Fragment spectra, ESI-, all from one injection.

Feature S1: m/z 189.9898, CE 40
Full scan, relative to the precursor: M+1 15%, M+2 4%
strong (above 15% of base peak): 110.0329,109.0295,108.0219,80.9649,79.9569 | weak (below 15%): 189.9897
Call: The ion is C6H5O5S-. What was isolated is the M+1 isotope of that ion. Observed at 240 s.

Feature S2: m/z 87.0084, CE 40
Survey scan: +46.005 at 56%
strong (above 15% of base peak): 87.0084 [precursor] | weak (below 15%): 68.9767,59.0130 [C2H3O2-]
Call: Tentative composition C3H3O3-. Another ion of the same compound would help confirm this. Observed at 233 s.

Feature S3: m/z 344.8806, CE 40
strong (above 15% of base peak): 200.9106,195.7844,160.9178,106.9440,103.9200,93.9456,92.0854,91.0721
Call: Reads as inorganic or metal-containing ion. Observed at 236 s.

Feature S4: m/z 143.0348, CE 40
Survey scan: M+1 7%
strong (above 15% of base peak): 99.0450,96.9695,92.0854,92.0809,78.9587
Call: The ion is C6H7O4-. This scan alone may not settle the call. Some main peaks are unassigned, so the spectrum may be mixed. Observed at 235 s.

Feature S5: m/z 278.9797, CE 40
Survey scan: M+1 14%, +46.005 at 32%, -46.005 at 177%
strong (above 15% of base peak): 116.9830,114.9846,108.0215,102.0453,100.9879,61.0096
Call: Reads as inorganic or metal-containing ion. Observed at 239 s.

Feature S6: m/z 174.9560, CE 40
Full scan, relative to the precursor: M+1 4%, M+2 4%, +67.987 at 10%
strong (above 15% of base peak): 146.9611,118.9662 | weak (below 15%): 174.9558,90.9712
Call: Probably not a sample metabolite as such: calcium adduct ion, CaC3H3O6-. Observed at 232 s.

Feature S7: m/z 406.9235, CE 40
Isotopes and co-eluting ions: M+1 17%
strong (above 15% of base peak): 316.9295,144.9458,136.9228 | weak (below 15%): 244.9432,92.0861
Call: Reads as inorganic or metal-containing ion. Observed at 238 s.

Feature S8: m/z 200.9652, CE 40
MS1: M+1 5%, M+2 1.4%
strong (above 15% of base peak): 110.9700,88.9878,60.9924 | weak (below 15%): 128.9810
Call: Reads as inorganic or metal-containing ion. Observed at 234 s.

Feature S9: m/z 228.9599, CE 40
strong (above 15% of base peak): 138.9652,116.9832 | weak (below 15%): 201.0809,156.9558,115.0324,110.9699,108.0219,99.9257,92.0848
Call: Reads as inorganic or metal-containing ion. Observed at 239 s.

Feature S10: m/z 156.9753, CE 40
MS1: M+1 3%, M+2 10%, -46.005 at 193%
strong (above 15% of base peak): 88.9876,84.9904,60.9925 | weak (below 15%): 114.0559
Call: Probably not a sample metabolite as such: magnesium adduct ion, MgC5H2O3Na-. Observed at 238 s.

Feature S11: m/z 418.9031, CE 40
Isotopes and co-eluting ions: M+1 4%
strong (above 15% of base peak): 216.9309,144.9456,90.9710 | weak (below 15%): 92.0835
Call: Reads as inorganic or metal-containing ion. Observed at 231 s.

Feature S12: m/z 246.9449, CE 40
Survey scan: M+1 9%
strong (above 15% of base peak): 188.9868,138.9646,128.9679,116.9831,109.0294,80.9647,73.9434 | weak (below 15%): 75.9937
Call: Reads as inorganic or metal-containing ion. Observed at 234 s.

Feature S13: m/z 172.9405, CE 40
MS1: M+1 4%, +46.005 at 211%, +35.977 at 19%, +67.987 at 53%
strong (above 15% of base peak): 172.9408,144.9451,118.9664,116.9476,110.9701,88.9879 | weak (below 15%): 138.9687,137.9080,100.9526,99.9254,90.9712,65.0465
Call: Reads as inorganic or metal-containing ion. Observed at 233 s.

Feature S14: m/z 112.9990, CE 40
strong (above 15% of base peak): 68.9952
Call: Tentative composition C3HN2O3-. This scan alone may not settle the call. Some main peaks are unassigned, so the spectrum may be mixed. The spectrum may be mixed. Observed at 234 s.

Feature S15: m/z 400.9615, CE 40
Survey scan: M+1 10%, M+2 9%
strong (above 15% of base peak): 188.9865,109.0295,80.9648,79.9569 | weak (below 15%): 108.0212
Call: Reads as inorganic or metal-containing ion. Observed at 240 s.

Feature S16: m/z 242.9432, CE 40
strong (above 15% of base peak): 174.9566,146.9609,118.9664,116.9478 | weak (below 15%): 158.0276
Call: Reads as inorganic or metal-containing ion. Observed at 235 s.

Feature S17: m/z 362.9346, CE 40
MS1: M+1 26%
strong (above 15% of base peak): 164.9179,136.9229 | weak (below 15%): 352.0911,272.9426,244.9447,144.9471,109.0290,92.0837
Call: Reads as inorganic or metal-containing ion. Observed at 240 s.

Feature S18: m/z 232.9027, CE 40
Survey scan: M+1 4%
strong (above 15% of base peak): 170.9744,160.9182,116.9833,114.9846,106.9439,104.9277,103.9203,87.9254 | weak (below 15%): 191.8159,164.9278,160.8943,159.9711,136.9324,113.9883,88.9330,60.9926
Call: Reads as inorganic or metal-containing ion. Observed at 232 s.

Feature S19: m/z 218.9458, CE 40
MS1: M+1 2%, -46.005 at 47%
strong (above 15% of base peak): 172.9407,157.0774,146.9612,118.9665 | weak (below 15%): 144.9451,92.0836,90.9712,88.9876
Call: Reads as inorganic or metal-containing ion. Observed at 232 s.

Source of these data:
Source: Canis lupus familiaris
Mass spectrometer: Thermo Q Exactive Orbitrap
Material: serum
Run details: chromatography: Reversed phase; ACE Excel 2 C18-PFP (100 x 2.1mm, 2um)
Data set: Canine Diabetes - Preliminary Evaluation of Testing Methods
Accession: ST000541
